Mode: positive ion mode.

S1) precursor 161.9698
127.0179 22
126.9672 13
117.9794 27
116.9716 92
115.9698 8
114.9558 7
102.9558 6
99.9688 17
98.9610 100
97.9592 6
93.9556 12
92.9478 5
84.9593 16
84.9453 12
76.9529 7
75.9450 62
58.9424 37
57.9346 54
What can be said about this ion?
Likely inorganic or metal-containing ion. Estimated probability 0.80. RT 0.7 min.

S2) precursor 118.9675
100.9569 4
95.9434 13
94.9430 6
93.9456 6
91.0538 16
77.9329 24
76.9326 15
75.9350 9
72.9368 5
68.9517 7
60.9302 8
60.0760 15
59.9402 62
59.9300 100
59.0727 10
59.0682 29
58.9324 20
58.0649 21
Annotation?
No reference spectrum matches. No formula scored well. RT 0.7 min.

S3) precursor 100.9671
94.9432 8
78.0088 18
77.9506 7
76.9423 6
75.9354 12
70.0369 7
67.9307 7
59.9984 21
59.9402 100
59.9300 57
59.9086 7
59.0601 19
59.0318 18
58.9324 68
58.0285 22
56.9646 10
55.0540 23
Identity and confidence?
Likely inorganic or metal-containing ion. Estimated probability 0.80. RT 0.7 min.

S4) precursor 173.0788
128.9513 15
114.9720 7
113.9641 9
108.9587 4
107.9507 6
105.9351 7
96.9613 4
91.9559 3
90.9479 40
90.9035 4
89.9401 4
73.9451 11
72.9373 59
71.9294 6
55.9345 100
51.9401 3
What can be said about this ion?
Likely inorganic or metal-containing ion. Estimated probability 0.80. RT 0.7 min.

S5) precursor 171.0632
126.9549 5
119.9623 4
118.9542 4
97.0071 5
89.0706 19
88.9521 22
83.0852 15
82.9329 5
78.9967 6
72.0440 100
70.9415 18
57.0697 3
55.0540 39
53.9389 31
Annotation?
Best ion formula, uncertain: C6H12NaO4+. This spectrum alone may not be enough to confirm it. Much of the strong signal is not assigned to this ion. RT 0.8 min.

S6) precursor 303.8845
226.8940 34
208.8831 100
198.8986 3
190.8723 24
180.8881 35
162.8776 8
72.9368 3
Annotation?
Likely inorganic or metal-containing ion. Estimated probability 0.80. RT 0.8 min.

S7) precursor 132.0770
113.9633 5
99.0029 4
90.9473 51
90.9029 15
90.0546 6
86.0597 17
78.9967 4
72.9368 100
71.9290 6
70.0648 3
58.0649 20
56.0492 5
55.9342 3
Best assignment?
Best ion formula, uncertain: C4H10N3O2+. Much of the strong signal is not assigned to this ion. RT 0.8 min.

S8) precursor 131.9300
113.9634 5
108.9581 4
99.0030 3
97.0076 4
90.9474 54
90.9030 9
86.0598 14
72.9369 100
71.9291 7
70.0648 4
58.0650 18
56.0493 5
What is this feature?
Likely inorganic or metal-containing ion. Estimated probability 0.80. RT 0.8 min.

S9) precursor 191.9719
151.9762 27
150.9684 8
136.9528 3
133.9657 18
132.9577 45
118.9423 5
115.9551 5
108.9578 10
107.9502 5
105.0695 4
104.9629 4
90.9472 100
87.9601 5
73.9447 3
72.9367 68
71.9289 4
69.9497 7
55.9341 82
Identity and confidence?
Likely inorganic or metal-containing ion. Estimated probability 0.80. RT 0.8 min.

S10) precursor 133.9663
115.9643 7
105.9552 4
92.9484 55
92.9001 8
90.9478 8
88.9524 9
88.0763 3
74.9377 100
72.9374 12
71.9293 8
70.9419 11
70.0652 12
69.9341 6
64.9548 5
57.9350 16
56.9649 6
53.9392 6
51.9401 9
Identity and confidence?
Likely inorganic or metal-containing ion. Estimated probability 0.65. RT 0.8 min.

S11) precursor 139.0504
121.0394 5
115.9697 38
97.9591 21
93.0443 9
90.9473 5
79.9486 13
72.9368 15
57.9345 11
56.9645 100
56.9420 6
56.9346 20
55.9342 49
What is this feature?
C6H7N2O2+; most likely C6H6N2O2 as [M+H]+. No structure assigned. Much of the strong signal is not assigned to this ion. RT 0.9 min.

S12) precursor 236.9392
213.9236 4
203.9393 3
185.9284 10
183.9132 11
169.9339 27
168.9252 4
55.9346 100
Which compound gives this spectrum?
Likely inorganic or metal-containing ion. Estimated probability 0.80. RT 0.9 min.

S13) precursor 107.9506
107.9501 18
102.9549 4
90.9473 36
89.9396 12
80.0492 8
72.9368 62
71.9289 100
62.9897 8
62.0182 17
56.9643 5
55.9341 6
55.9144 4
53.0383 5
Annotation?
Likely inorganic or metal-containing ion. Estimated probability 0.80. RT 0.9 min.

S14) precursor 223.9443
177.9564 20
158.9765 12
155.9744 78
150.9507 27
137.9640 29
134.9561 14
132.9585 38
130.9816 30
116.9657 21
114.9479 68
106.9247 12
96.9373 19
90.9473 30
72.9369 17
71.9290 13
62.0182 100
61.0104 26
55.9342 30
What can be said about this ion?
Likely inorganic or metal-containing ion. Estimated probability 0.80. RT 1.0 min.

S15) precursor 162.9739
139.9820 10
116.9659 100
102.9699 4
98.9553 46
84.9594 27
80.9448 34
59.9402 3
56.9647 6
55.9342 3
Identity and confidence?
Likely inorganic or metal-containing ion. Estimated probability 0.65. RT 1.0 min.

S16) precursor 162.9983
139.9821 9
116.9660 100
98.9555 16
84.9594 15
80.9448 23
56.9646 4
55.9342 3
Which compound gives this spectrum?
Likely inorganic or metal-containing ion. Estimated probability 0.80. RT 1.0 min.

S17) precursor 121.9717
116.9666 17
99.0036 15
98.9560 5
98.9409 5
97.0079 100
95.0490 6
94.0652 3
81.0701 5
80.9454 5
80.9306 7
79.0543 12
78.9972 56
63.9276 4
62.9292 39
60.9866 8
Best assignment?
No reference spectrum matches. No formula scored well. RT 1.0 min.

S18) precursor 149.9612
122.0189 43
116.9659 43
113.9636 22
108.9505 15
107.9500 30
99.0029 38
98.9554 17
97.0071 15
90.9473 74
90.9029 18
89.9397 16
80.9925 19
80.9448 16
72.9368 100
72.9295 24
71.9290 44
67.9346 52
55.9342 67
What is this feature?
Likely inorganic or metal-containing ion. Estimated probability 0.80. RT 1.1 min.

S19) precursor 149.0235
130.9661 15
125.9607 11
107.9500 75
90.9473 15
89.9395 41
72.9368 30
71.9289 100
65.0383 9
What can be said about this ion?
Likely inorganic or metal-containing ion. Estimated probability 0.80. RT 1.3 min.

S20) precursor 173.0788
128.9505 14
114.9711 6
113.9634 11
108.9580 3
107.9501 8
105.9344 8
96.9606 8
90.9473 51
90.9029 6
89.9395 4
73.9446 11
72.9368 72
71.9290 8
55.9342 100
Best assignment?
Likely inorganic or metal-containing ion. Estimated probability 0.80. RT 1.4 min.

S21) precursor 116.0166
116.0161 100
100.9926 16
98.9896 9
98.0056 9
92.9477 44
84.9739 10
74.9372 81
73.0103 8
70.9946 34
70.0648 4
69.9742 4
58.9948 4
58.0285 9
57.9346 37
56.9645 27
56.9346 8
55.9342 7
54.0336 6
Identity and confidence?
Likely inorganic or metal-containing ion. Estimated probability 0.80. RT 1.4 min.

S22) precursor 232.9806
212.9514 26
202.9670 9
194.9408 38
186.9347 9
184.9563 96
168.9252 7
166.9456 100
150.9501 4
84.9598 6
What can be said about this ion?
Likely inorganic or metal-containing ion. Estimated probability 0.80. RT 1.4 min.

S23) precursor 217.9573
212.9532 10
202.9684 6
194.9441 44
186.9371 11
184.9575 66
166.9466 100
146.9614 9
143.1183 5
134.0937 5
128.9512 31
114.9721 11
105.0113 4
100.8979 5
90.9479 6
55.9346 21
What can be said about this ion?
Likely inorganic or metal-containing ion. Estimated probability 0.80. RT 1.5 min.

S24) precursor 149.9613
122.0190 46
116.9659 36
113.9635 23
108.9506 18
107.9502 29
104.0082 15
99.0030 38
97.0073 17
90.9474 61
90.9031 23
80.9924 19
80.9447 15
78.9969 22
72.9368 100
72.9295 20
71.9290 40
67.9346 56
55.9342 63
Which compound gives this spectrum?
Likely inorganic or metal-containing ion. Estimated probability 0.80. RT 1.6 min.

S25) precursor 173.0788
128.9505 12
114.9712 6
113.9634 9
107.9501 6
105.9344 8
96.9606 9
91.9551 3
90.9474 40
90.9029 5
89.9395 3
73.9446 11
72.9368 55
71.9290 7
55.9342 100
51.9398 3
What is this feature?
Likely inorganic or metal-containing ion. Estimated probability 0.80. RT 2.0 min.

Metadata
Sample: method: Orbitrap ID-X, LC-MS/MS; run type: blank
Project: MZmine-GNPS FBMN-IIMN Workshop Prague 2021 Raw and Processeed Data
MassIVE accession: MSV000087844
